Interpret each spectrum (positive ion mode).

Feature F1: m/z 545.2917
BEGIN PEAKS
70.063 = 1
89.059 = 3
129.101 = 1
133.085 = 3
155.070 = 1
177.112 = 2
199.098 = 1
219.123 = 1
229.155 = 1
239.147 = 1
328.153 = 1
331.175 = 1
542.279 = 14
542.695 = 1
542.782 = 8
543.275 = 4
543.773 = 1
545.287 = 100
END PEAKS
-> By mass alone: 155.070 C8H11O3+, 89.059 C4H9O2+. Commonly read as 89.059 (polyethylene glycol unit), though other structures fit. Formula: undetermined. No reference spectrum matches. RT 3.7 min.

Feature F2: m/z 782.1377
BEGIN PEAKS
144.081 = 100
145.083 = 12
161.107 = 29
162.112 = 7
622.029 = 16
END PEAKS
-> By mass alone: 161.107 C10H13N2+, 144.081 C10H10N+. Formula: undetermined. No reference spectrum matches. RT 1.3 min.

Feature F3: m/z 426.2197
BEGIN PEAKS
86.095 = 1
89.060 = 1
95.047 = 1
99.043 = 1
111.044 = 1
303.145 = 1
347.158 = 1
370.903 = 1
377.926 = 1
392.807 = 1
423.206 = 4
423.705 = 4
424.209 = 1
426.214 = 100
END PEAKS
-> By mass alone: 111.044 C6H7O2+, 89.060 C4H9O2+. Commonly read as 89.060 (polyethylene glycol unit), though other structures fit. Formula: undetermined. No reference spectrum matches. RT 3.6 min.

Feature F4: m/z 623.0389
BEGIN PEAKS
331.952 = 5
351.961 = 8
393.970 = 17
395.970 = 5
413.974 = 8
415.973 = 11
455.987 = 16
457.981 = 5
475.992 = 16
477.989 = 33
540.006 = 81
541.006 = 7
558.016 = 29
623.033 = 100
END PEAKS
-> Reads as inorganic or metal-containing ion. A better scan would help confirm this. Estimated probability 0.78. RT 2.2 min.

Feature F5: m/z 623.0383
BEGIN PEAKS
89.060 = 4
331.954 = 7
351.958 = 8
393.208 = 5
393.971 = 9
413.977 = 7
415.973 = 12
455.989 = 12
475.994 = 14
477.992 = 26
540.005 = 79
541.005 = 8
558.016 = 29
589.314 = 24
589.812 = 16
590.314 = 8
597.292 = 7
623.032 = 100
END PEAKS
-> Reads as inorganic or metal-containing ion. A better scan would help confirm this. Estimated probability 0.78. RT 3.8 min.

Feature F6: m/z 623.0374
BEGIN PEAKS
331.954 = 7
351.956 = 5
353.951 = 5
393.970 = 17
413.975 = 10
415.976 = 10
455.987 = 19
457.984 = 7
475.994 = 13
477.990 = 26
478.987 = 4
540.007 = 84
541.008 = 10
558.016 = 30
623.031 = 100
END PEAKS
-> Reads as inorganic or metal-containing ion. A better scan would help confirm this. Estimated probability 0.78. RT 1.2 min.

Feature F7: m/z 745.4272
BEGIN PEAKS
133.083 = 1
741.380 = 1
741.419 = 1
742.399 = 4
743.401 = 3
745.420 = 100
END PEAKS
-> Best ion formula, uncertain: C32H66NaO17+. This ion alone may not settle the call. RT 3.6 min.

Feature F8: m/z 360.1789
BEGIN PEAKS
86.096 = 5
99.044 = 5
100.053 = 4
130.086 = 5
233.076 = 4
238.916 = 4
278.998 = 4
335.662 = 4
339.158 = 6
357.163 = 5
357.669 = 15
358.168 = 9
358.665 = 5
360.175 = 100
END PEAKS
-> By mass alone: 130.086 C6H12NO2+, 99.044 C5H7O2+, 86.096 C5H12N+. Commonly read as 86.096 (leucine or isoleucine immonium), though other structures fit. Formula: undetermined. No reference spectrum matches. RT 3.4 min.

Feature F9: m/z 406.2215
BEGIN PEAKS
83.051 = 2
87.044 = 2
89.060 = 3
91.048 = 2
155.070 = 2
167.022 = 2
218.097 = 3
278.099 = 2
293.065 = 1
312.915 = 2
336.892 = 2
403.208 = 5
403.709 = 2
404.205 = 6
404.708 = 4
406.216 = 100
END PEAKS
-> By mass alone: 89.060 C4H9O2+, 87.044 C4H7O2+. Commonly read as 89.060 (polyethylene glycol unit), though other structures fit. Formula: undetermined. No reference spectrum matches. RT 3.7 min.

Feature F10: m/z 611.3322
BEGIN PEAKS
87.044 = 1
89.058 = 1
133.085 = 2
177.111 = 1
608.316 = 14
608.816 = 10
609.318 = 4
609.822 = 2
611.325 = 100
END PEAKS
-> Best ion formula, uncertain: C33H45N4O7+. What was isolated is the M+2 isotope of that ion. RT 3.8 min.

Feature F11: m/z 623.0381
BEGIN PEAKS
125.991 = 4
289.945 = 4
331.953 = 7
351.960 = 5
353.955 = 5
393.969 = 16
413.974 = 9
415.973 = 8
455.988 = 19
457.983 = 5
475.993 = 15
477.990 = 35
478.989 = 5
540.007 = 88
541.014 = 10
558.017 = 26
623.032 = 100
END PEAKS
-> Reads as inorganic or metal-containing ion. A better scan would help confirm this. Estimated probability 0.78. RT 0.1 min.

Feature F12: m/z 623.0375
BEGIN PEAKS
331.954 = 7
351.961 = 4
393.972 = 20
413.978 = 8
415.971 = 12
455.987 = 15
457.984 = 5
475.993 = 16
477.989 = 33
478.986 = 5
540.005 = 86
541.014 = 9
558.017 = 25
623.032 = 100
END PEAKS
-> Reads as inorganic or metal-containing ion. A better scan would help confirm this. Estimated probability 0.78. RT 0.6 min.

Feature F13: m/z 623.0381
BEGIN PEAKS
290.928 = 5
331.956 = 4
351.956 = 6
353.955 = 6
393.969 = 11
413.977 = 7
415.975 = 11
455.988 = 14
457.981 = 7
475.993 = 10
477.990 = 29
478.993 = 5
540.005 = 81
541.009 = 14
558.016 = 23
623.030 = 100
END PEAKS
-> Reads as inorganic or metal-containing ion. A better scan would help confirm this. Estimated probability 0.78. RT 1.7 min.

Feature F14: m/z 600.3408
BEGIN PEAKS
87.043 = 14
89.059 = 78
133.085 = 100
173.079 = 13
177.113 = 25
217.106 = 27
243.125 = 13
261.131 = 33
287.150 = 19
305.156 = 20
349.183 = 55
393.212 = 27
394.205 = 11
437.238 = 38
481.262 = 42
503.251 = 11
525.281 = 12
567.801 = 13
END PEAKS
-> By mass alone: 89.059 C4H9O2+, 87.043 C4H7O2+. Commonly read as 89.059 (polyethylene glycol unit), though other structures fit. Formula: undetermined. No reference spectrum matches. RT 3.8 min.

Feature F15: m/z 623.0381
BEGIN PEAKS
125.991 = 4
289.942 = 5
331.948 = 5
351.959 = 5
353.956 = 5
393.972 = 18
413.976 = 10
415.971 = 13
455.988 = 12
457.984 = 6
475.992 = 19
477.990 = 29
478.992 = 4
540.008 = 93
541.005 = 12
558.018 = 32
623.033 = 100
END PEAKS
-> Reads as inorganic or metal-containing ion. A better scan would help confirm this. Estimated probability 0.78. RT 3.3 min.

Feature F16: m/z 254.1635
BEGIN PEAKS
70.065 = 26 C4H8N+
98.060 = 36 C5H8NO+
122.096 = 13 C8H12N+
125.070 = 58 C6H9N2O+
126.073 = 5
154.073 = 10 C5H8N5O+
167.118 = 42 C9H15N2O+ (C2H5N3O lost)
168.120 = 6
195.113 = 100 C10H15N2O2+ (CH5N3 lost)
196.116 = 10
END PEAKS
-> [M+H]+ of C11H19N5O2; a weak lead is Verpacamide A, NC(N)=NCCCC1NC(=O)C2CCCN2C1=O or something close to it. Likely class: Carboxylic acids and derivatives. Estimated probability 0.67. RT 0.4 min.
Candidates for C11H19N5O2 [M+H]+, with the chance of each: Verpacamide A, NC(N)=NCCCC1NC(=O)C2CCCN2C1=O (67%); not listed (33%)

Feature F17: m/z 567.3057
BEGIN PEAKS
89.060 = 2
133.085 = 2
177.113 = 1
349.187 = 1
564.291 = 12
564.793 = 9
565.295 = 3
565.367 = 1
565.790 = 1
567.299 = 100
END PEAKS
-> By mass alone: 133.085 C6H13O3+, 89.060 C4H9O2+. Commonly read as 133.085 (polyethylene glycol unit), 89.060 (polyethylene glycol unit), though other structures fit. Formula: undetermined. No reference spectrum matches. RT 3.7 min.

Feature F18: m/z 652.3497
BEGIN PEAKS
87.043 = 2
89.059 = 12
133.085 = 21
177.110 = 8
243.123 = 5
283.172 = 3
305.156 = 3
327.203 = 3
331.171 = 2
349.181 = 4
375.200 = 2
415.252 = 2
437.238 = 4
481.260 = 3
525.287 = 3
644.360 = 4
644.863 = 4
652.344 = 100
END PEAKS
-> By mass alone: 89.059 C4H9O2+, 87.043 C4H7O2+. Commonly read as 89.059 (polyethylene glycol unit), though other structures fit. Formula: undetermined. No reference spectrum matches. RT 3.9 min.

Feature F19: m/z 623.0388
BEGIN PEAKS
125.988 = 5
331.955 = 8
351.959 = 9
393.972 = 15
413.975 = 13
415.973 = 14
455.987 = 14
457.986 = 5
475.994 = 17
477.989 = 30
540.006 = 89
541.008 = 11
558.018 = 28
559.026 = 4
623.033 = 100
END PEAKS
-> Reads as inorganic or metal-containing ion. A better scan would help confirm this. Estimated probability 0.78. RT 2.7 min.

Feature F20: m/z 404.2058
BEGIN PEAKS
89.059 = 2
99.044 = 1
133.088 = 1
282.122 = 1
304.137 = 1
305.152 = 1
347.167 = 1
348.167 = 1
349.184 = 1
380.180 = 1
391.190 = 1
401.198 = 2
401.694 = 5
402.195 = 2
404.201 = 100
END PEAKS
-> By mass alone: 99.044 C5H7O2+, 89.059 C4H9O2+. Commonly read as 89.059 (polyethylene glycol unit), though other structures fit. Formula: undetermined. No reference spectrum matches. RT 3.6 min.

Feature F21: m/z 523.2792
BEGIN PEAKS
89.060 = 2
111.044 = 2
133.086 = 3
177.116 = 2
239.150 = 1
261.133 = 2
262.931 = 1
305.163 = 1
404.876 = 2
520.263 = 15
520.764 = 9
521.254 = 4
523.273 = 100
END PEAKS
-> By mass alone: 133.086 C6H13O3+, 111.044 C6H7O2+, 89.060 C4H9O2+. Commonly read as 133.086 (polyethylene glycol unit), though other structures fit. Formula: undetermined. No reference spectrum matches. RT 3.6 min.

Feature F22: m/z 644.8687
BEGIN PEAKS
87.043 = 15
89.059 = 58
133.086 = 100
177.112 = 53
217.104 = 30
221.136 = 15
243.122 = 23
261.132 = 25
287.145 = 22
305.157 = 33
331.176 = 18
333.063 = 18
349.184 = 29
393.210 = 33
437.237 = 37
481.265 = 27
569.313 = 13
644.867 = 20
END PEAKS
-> By mass alone: 133.086 C6H13O3+, 89.059 C4H9O2+, 87.043 C4H7O2+. Commonly read as 133.086 (polyethylene glycol unit), 89.059 (polyethylene glycol unit), though other structures fit. Formula: undetermined. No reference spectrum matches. RT 3.9 min.

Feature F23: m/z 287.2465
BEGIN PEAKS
70.065 = 5 C4H8N+
72.044 = 4 C3H6NO+
84.080 = 7 C5H10N+
100.075 = 100 C5H10NO+
101.079 = 6
112.110 = 5
146.117 = 5 C7H16NO2+
163.969 = 5
171.149 = 19 C9H19N2O+
185.091 = 17
186.076 = 6
END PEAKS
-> [M+H]+ of C14H30N4O2; best candidate, uncertain: N1,N12-Diacetylspermine, CC(=O)NCCCNCCCCNCCCNC(C)=O. Estimated probability 0.65. RT 0.2 min.
Candidates for C14H30N4O2 [M+H]+, with the chance of each: N1,N12-Diacetylspermine, CC(=O)NCCCNCCCCNCCCNC(C)=O (65%); not listed (35%)

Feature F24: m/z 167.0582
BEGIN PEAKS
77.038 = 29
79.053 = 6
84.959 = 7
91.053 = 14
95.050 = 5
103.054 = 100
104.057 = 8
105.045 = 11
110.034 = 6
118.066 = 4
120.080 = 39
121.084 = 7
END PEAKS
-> The ion is C6H7N4O2+. Some main peaks are unassigned, so the spectrum may be mixed. RT 0.5 min.

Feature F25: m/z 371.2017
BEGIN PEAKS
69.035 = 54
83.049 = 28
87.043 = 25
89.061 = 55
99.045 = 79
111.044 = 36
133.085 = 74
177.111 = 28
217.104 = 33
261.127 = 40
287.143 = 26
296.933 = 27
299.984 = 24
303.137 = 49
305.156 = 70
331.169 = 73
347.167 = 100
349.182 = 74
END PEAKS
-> By mass alone: 111.044 C6H7O2+, 83.049 C5H7O+. Formula: undetermined. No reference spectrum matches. RT 3.5 min.

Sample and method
Source: Homo sapiens
Mass spectrometer: maXis
Preparation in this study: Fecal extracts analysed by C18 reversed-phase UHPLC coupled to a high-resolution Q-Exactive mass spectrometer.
Run details: clinical group: ulcerative colitis; material: feces
Title: IBD Severity Part 2 Human Samples
